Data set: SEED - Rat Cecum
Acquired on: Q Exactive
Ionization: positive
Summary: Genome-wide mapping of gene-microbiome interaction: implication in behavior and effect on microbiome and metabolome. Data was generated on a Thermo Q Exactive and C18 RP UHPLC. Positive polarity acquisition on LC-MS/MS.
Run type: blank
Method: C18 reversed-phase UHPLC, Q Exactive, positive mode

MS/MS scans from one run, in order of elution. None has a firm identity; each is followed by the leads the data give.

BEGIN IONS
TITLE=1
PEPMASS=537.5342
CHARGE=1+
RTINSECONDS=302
76.9263 6
153.1259 6
229.1988 8
281.2934 11
282.2778 100 C18H36NO+
283.2812 8
299.3049 12 C18H39N2O+
465.9362 8
END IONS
Tentatively N-[2-(hexadecanoylamino)ethyl]hexadecanamide, CCCCCCCCCCCCCCCC(=O)NCCNC(=O)CCCCCCCCCCCCCCC or a related isomer (C34H68N2O2, [M+H]+). Class: Fatty Acyls. This scan alone may not settle the call.
Chance of each structure for C34H68N2O2 [M+H]+: N-[2-(hexadecanoylamino)ethyl]hexadecanamide, CCCCCCCCCCCCCCCC(=O)NCCNC(=O)CCCCCCCCCCCCCCC, p=0.68; 2-hexyl-N-[2-(2-hexyldecanoylamino)ethyl]decanamide, CCCCCCCCC(CCCCCC)C(=O)NCCNC(=O)C(CCCCCC)CCCCCCCC, p=0.04; other, p=0.28

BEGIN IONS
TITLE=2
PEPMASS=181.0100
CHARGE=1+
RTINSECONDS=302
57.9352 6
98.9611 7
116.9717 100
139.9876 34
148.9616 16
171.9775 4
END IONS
Likely inorganic or metal-containing ion.

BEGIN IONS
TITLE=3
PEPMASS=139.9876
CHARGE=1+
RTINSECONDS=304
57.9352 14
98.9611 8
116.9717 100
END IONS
Likely inorganic or metal-containing ion.

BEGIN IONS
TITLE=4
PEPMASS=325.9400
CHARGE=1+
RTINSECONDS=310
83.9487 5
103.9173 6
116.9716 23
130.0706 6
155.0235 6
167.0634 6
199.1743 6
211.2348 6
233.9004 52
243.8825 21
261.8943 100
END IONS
Likely inorganic or metal-containing ion.

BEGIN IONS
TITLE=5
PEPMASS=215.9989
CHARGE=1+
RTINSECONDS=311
79.0219 23
87.9771 55
173.9887 100 C5H5ClN3S+ (C2H2O lost)
END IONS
Likely formula C7H6ClN3OS ([M+H]+, ion C7H7ClN3OS+).
Chance of each structure for C7H6ClN3OS [M+H]+: Cc1cc(=O)n2nc(CCl)sc2n1, p=0.28; other, p=0.72

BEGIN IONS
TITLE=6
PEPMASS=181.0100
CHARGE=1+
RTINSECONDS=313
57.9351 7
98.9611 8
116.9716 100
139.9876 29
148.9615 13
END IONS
Likely inorganic or metal-containing ion.

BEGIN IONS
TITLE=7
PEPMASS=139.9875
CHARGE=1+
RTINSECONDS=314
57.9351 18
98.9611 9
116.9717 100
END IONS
Likely inorganic or metal-containing ion.

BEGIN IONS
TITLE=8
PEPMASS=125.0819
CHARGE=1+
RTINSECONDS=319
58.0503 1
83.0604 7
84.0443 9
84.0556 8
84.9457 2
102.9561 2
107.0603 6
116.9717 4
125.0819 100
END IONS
Ion formula probably C5H9N4+.

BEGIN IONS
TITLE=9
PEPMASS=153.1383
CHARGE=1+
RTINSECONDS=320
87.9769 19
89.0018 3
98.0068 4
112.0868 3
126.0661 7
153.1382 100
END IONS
Ion formula probably C9H17N2+. This scan alone may not settle the call.

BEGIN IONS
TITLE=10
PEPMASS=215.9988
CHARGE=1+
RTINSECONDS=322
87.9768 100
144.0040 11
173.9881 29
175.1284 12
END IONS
Ion formula probably C7H7ClN3OS+. This scan alone may not settle the call.

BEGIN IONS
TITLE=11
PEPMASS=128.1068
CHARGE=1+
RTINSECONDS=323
59.9308 14
69.0701 71 C5H9+ (C2H5NO lost)
87.0192 16
87.9769 14
88.0755 61 C4H10NO+ (C3H4 lost)
128.1068 100 C7H14NO+ (precursor)
END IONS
Likely formula C7H13NO ([M+H]+, ion C7H14NO+).

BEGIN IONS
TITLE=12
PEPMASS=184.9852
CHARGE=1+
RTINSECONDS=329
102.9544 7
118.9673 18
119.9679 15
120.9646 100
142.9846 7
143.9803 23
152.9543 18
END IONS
Likely inorganic or metal-containing ion.

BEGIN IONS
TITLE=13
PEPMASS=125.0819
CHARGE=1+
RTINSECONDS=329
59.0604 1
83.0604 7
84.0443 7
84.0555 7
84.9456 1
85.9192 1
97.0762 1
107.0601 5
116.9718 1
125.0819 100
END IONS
Ion formula probably C5H9N4+.

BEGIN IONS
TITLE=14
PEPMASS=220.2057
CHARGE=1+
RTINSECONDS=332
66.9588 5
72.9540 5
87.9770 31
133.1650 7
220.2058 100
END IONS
Ion formula probably C15H26N+.

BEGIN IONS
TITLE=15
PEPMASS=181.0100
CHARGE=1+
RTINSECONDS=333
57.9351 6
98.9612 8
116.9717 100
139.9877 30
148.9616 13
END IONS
Likely inorganic or metal-containing ion.

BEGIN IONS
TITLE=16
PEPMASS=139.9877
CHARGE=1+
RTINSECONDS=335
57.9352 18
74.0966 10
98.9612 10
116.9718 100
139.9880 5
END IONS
Likely inorganic or metal-containing ion.

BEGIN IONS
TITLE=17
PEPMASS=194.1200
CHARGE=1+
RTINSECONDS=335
50.9790 3
58.0655 22 C3H8N+ (C8H8O2 lost)
87.9770 22
129.9229 4
129.9327 3
135.0437 72 C8H7O2+ (C3H9N lost)
152.1180 4
194.1168 100 C11H16NO2+ (precursor)
END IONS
Likely formula C11H15NO2 ([M+H]+, ion C11H16NO2+).

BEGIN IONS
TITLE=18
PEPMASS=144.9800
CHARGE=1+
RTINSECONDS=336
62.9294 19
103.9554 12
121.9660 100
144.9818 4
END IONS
Likely inorganic or metal-containing ion. This scan alone may not settle the call.

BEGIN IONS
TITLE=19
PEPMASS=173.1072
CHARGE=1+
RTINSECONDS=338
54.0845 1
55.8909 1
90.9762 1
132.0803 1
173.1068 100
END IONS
The ion is C11H13N2+.
